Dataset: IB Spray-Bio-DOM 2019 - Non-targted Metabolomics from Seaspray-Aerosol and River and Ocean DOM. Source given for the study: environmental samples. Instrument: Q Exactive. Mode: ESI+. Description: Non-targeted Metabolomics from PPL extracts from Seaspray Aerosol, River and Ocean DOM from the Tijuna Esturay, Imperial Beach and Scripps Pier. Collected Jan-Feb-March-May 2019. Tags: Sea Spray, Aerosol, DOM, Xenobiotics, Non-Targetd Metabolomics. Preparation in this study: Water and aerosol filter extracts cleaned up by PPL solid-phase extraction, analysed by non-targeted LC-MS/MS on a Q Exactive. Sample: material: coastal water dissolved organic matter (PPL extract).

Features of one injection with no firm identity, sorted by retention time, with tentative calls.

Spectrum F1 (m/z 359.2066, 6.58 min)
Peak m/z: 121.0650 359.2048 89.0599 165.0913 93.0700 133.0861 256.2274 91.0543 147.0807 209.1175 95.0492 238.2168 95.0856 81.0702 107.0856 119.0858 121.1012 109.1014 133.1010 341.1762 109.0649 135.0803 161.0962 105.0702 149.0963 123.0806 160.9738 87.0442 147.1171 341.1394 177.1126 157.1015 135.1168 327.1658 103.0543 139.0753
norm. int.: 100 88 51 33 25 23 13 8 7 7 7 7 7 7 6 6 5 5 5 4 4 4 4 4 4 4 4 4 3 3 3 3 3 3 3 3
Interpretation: Formula candidates: C18H31O7+, score 0.72. If C18H31O7+: assigned ions: 165.0913 C10H13O2+, 121.0650 C8H9O+, 93.0700 C7H9+, 89.0599 C4H9O2+.

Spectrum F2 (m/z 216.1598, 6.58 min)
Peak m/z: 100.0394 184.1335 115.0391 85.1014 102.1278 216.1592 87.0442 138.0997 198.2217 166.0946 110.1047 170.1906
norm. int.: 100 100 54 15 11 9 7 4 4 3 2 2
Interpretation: Fragments: 184.1335 C10H18NO2+, 100.0394 C4H6NO2+. Tentatively methyl 4-(hexylamino)-4-oxobutanoate, CCCCCCNC(=O)CCC(=O)OC or a related isomer (C11H21NO3, [M+H]+). (p = 0.50).
Chance of each structure for C11H21NO3 [M+H]+: methyl 4-(hexylamino)-4-oxobutanoate, CCCCCCNC(=O)CCC(=O)OC (0.16) | something else (0.84)

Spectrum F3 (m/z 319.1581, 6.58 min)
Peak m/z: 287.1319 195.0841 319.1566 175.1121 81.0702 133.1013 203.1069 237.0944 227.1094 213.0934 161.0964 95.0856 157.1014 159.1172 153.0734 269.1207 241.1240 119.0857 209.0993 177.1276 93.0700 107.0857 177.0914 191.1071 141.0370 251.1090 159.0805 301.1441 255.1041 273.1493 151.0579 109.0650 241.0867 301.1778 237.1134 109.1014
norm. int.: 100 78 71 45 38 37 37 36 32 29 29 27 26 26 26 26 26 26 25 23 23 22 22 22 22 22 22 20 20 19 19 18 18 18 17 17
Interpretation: Fragments: 287.1319 C14H23O4S+, 237.0944 C13H17O2S+, 227.1094 C12H19O2S+, 203.1069 C13H15O2+, 175.1121 C12H15O+, 81.0702 C6H9+. Ion formula probably C15H27O5S+. (p = 0.53)

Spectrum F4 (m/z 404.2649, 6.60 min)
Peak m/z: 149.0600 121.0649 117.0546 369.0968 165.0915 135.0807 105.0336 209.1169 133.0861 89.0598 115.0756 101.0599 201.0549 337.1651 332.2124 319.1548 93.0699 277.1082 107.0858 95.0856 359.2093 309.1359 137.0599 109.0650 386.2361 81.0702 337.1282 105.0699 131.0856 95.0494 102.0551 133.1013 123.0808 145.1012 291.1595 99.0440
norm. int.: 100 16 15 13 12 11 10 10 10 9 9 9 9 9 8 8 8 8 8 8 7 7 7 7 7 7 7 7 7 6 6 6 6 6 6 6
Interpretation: Ion C20H38NO7+, likely [M+NH4]+ of C20H34O7; structure open. This scan alone may not settle the call. (p = 0.73).
Chance of each structure for C20H34O7 [M+NH4]+: CCOCCOCCOCCOCCOCCOCCOc1ccccc1 (0.14) | something else (0.86)

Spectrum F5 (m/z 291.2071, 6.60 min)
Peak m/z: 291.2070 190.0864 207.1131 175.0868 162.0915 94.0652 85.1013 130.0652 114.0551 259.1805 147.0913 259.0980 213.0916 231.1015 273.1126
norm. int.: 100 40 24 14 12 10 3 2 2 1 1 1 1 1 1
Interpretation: Main product ions: 207.1131 C11H15N2O2+, 190.0864 C11H12NO2+, 175.0868 C10H11N2O+, 162.0915 C10H12NO+. Ion C17H27N2O2+, likely [M+H]+ of C17H26N2O2; structure open. (p = 0.86)

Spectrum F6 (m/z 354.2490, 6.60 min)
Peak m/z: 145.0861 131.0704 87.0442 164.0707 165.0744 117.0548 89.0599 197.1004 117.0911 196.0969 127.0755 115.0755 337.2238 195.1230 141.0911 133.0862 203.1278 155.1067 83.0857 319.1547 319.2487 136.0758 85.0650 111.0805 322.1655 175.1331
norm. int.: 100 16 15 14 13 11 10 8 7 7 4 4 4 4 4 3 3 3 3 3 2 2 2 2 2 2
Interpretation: Fragments: 164.0707 C9H10NO2+, 145.0861 C7H13O3+, 131.0704 C6H11O3+, 87.0442 C4H7O2+. Ion C16H36NO7+, likely [M+NH4]+ of C16H32O7; structure open. (p = 0.81)

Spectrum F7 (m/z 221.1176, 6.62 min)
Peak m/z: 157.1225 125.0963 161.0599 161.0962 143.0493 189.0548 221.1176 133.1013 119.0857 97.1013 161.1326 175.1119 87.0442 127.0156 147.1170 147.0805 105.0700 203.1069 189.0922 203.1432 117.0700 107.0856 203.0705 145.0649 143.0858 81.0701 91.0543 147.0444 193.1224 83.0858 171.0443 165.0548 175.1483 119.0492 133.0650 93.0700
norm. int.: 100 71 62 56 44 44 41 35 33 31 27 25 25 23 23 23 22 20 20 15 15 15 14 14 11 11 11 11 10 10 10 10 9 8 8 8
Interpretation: Assigned ions: 161.0599 C10H9O2+, 125.0963 C8H13O+. Ion formula C13H17O3+; adduct and structure open. (p = 0.98)

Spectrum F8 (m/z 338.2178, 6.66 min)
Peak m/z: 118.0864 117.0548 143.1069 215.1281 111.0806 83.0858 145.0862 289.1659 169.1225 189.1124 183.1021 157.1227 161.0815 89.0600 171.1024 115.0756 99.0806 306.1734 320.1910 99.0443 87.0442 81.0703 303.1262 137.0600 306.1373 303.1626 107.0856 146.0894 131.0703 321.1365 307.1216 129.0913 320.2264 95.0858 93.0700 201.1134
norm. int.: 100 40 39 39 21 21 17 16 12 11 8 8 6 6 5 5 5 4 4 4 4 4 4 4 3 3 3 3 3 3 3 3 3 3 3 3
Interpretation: Peaks explained: 143.1069 C8H15O2+, 117.0548 C5H9O3+. Ion formula probably C15H32NO7+. (p = 0.71)

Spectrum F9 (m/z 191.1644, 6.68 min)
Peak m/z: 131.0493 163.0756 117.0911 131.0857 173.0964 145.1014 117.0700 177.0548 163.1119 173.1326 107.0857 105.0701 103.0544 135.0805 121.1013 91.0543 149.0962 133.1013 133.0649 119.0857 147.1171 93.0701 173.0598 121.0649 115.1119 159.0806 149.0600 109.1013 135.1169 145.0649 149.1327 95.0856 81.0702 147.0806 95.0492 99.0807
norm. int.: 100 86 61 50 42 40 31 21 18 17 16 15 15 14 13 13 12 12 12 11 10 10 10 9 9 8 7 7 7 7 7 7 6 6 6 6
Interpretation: Fragment formulas: 117.0911 C6H13O2+, 107.0857 C8H11+. Ion C10H23O3+, likely [M+H]+ of C10H22O3; structure open. Much of the strong signal is not assigned to this ion.

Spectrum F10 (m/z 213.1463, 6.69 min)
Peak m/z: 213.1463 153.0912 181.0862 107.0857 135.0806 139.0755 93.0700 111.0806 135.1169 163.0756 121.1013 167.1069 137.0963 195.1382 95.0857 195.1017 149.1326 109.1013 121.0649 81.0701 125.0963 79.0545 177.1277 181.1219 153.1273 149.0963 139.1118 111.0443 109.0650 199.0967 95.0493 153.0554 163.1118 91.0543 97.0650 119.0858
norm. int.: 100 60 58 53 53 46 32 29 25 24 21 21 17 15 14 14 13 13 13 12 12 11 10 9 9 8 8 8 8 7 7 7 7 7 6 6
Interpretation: Ion formula C10H22NaO3+; adduct and structure open. Another ion of the same compound would help confirm this.

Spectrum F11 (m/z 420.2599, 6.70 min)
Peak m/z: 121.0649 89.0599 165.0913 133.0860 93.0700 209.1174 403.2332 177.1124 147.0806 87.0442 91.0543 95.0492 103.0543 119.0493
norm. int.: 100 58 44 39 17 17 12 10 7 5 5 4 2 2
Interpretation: Fragment formulas: 403.2332 C20H35O8+, 209.1174 C12H17O3+, 165.0913 C10H13O2+, 121.0649 C8H9O+, 93.0700 C7H9+, 89.0599 C4H9O2+. [M+NH4]+ of C20H34O8, probably OCCOCCOCCOCCOCCOCCOCCOc1ccccc1. Class: Phenol ethers. (p = 0.78).
Chance of each structure for C20H34O8 [M+NH4]+: OCCOCCOCCOCCOCCOCCOCCOc1ccccc1 (0.78) | something else (0.22)

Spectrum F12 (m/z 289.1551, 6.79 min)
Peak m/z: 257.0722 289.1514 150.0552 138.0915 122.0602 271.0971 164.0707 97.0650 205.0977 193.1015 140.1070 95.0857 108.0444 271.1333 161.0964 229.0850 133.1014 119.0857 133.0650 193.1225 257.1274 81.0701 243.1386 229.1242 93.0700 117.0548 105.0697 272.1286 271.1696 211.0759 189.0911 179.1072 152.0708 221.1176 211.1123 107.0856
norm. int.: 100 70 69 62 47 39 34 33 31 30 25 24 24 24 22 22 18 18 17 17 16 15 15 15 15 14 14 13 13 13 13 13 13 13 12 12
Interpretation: Neutral losses: NH3 to 272.1286. Small ions: 138.0915 C8H12NO+, 122.0602 C7H8NO+, 97.0650 C6H9O+.

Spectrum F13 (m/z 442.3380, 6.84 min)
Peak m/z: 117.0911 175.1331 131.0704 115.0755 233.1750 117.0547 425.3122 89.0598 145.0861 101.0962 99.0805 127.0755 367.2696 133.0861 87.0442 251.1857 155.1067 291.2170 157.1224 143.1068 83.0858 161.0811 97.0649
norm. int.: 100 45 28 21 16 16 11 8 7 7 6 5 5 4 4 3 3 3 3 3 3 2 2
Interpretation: Peaks explained: 233.1750 C12H25O4+, 175.1331 C9H19O3+, 131.0704 C6H11O3+, 117.0911 C6H13O2+, 117.0547 C5H9O3+, 115.0755 C6H11O2+. Tentatively PPG (7), CC(O)COC(C)COC(C)COC(C)COC(C)COC(C)COC(C)CO (C21H44O8, [M+NH4]+). (p = 0.64).
Chance of each structure for C21H44O8 [M+NH4]+: PPG (7), CC(O)COC(C)COC(C)COC(C)COC(C)COC(C)COC(C)CO (0.64) | CC(O)COCC(C)OCC(C)OCC(C)OCC(C)OCC(C)OCC(C)O (0.04) | something else (0.32)

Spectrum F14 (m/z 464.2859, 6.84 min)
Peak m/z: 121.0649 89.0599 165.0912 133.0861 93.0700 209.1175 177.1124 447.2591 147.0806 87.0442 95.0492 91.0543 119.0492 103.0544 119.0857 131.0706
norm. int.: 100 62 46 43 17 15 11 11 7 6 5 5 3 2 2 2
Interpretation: Assigned ions: 209.1175 C12H17O3+, 177.1124 C8H17O4+, 165.0912 C10H13O2+, 121.0649 C8H9O+, 93.0700 C7H9+, 89.0599 C4H9O2+. Tentatively OCCOCCOCCOCCOCCOCCOCCOCCOc1ccccc1 (C22H38O9, [M+NH4]+). (p = 0.68).
Chance of each structure for C22H38O9 [M+NH4]+: OCCOCCOCCOCCOCCOCCOCCOCCOc1ccccc1 (0.68) | something else (0.32)

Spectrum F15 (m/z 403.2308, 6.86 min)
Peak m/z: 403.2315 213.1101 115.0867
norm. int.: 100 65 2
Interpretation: Ion formula probably C18H36NaO8+. (p = 0.69)

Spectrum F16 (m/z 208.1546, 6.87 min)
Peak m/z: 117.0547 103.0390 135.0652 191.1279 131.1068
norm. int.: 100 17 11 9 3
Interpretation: Peaks explained: 191.1279 C9H19O4+, 135.0652 C5H11O4+, 103.0390 C4H7O3+. Ion C9H22NO4+, likely [M+NH4]+ of C9H18O4; structure open. Much of the strong signal is not assigned to this ion.
